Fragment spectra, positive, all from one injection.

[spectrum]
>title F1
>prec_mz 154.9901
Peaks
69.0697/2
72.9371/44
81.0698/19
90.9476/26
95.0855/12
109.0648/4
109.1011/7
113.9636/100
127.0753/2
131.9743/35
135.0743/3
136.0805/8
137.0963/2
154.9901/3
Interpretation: Reads as inorganic or metal-containing ion. Retention 5.0 min.

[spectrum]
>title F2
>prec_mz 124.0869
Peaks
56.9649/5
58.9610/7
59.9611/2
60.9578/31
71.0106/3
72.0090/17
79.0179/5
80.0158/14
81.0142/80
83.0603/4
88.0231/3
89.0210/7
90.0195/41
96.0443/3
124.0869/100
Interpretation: By mass alone: 83.0603 C4H7N2+. Retention 5.0 min.

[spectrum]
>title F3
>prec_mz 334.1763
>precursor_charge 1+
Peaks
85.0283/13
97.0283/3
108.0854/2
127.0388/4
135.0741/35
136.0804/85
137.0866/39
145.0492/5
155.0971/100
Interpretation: By mass alone: 145.0492 C6H9O4+, 85.0283 C4H5O2+. Retention 5.0 min.

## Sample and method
Source: Nicotiana benthamiana
Acquired on: Q Exactive
Run details: treatment: fed cinnamic acid-d6; genotype: transient expression of PmSPS1, KOMT1 and CYP719A26
Project: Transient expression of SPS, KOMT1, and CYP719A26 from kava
Keywords: PmCYP719A26, kava
Accession: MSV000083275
